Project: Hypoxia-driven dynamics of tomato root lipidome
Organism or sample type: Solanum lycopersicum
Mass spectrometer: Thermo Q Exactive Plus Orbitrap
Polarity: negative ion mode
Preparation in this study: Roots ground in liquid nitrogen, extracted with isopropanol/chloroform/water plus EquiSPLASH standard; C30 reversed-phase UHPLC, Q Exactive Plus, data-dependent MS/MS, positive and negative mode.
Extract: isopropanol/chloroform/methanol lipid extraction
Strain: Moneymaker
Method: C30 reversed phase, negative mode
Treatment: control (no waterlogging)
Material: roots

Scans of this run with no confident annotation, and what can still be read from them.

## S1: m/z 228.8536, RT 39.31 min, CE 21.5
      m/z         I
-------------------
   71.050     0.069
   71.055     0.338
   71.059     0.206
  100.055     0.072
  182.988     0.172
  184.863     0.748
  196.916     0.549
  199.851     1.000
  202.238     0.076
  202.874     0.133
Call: Reads as inorganic or metal-containing ion. Estimated probability 0.80.

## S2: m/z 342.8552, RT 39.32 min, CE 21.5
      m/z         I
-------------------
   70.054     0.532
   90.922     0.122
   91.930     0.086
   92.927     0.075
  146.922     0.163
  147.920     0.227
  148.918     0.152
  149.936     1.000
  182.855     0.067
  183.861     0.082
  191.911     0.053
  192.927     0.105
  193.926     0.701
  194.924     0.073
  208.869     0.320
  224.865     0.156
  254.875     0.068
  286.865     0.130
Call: Reads as inorganic or metal-containing ion. Estimated probability 0.80.

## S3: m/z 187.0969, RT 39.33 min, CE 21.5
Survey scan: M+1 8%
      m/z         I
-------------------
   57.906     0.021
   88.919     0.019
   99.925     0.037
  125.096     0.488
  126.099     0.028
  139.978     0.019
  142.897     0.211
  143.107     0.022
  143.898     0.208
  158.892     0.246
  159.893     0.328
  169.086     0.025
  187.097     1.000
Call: Reads as inorganic or metal-containing ion. A better scan would help confirm this. Estimated probability 0.78.

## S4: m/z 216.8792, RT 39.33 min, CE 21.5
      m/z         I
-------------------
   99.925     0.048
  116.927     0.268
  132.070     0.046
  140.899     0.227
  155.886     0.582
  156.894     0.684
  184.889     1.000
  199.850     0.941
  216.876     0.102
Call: Reads as inorganic or metal-containing ion. Estimated probability 0.80. The spectrum may be mixed.

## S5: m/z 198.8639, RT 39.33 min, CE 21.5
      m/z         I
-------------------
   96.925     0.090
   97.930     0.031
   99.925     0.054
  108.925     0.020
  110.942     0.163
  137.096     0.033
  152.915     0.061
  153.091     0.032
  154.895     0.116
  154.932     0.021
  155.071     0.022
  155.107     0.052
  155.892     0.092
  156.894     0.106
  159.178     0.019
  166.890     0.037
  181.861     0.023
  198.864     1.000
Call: Reads as inorganic or metal-containing ion. Estimated probability 0.80. The spectrum may be mixed.

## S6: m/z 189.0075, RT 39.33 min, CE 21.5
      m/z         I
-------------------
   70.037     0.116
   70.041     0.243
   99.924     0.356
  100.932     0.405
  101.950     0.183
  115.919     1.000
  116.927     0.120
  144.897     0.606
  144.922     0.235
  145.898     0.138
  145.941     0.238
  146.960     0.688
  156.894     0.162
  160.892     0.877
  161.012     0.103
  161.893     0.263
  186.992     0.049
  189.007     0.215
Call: Reads as inorganic or metal-containing ion. Estimated probability 0.80. The spectrum may be mixed.

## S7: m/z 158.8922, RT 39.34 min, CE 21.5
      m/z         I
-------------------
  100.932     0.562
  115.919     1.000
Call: Reads as inorganic or metal-containing ion. Estimated probability 0.80. The spectrum may be mixed.

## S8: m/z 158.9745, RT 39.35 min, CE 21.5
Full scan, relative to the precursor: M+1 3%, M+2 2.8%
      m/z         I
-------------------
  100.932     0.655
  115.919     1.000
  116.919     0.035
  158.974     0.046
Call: Reads as inorganic or metal-containing ion. Estimated probability 0.80.

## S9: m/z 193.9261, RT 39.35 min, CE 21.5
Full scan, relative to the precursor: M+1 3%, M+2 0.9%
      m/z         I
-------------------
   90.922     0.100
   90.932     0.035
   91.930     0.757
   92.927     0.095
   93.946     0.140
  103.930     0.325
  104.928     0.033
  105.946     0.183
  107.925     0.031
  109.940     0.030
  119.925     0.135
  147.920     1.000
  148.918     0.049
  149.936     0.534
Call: Reads as inorganic or metal-containing ion. Estimated probability 0.80.

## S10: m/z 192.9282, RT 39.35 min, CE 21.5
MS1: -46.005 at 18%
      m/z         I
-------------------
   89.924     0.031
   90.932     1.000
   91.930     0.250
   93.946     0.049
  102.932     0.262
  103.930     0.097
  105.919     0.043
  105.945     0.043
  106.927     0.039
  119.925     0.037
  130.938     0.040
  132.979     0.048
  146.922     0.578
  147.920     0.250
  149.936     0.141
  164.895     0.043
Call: Reads as inorganic or metal-containing ion. Estimated probability 0.80.

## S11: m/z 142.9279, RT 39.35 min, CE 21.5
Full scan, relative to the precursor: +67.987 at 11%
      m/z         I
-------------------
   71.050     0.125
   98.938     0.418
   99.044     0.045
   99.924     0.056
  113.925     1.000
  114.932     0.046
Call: Reads as inorganic or metal-containing ion. Estimated probability 0.80.

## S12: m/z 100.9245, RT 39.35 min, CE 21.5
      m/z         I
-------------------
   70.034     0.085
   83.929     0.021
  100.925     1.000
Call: Reads as inorganic or metal-containing ion. A better scan would help confirm this. Estimated probability 0.78. The spectrum may be mixed.

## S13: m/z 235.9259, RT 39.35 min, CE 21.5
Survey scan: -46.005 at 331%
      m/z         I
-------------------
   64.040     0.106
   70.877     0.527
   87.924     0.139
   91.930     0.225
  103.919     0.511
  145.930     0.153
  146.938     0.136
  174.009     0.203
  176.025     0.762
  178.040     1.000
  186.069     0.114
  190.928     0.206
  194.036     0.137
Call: Reads as inorganic or metal-containing ion. Estimated probability 0.80.

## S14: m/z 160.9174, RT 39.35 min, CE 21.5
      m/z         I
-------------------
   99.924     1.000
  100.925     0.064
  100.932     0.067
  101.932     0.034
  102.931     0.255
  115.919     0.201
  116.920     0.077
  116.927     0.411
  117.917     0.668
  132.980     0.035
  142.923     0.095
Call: Reads as inorganic or metal-containing ion. Estimated probability 0.80. The spectrum may be mixed.

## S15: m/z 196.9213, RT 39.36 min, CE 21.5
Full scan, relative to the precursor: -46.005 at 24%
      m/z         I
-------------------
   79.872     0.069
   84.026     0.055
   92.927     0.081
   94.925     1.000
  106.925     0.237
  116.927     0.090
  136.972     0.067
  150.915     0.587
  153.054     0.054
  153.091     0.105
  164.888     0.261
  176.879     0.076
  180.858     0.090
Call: Reads as inorganic or metal-containing ion. Estimated probability 0.80.

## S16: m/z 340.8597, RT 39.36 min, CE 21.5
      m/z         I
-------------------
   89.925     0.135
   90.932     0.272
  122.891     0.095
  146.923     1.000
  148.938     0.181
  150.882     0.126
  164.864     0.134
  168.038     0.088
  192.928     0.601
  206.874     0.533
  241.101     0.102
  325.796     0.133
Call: Reads as inorganic or metal-containing ion. Estimated probability 0.80.

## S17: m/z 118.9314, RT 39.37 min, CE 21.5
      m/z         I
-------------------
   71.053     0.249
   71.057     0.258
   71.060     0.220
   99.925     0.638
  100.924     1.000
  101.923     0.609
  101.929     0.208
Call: Reads as inorganic or metal-containing ion. Estimated probability 0.80. The spectrum may be mixed.

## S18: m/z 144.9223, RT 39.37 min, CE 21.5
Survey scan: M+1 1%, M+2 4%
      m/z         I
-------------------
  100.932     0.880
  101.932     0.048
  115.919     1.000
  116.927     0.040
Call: Reads as inorganic or metal-containing ion. Estimated probability 0.80.

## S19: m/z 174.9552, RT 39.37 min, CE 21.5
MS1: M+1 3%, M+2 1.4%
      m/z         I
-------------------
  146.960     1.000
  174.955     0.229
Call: Reads as inorganic or metal-containing ion. A better scan would help confirm this. Estimated probability 0.78.

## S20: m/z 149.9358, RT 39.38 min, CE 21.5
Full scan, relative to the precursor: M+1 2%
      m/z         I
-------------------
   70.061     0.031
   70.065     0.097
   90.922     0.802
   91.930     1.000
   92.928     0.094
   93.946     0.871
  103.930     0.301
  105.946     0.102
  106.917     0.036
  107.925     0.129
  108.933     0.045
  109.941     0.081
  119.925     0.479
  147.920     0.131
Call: Reads as inorganic or metal-containing ion. Estimated probability 0.80.

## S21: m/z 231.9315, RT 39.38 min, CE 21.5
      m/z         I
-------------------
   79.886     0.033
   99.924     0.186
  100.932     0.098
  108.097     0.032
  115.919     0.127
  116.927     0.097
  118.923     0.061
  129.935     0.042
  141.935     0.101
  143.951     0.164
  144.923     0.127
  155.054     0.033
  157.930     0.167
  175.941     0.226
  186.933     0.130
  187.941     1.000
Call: Reads as inorganic or metal-containing ion. Estimated probability 0.80.

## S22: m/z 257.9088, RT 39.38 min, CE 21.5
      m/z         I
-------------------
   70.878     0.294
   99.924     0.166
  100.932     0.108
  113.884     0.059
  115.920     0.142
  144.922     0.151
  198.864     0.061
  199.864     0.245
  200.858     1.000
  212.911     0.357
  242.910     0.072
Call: Reads as inorganic or metal-containing ion. Estimated probability 0.80.

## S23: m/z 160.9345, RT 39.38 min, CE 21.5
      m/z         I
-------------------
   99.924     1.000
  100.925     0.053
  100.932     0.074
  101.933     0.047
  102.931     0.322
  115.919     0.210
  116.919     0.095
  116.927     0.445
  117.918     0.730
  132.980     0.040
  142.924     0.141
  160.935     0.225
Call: Reads as inorganic or metal-containing ion. Estimated probability 0.80. The spectrum may be mixed.

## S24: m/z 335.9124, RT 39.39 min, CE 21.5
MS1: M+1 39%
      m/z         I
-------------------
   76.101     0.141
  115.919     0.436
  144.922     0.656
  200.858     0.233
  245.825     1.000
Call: Reads as inorganic or metal-containing ion. Estimated probability 0.80.

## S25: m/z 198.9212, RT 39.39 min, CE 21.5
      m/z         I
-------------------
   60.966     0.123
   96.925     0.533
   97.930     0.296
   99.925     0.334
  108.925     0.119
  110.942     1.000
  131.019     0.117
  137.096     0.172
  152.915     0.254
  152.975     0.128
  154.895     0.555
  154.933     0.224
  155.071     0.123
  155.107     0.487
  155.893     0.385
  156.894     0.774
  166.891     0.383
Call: Reads as inorganic or metal-containing ion. Estimated probability 0.80. The spectrum may be mixed.
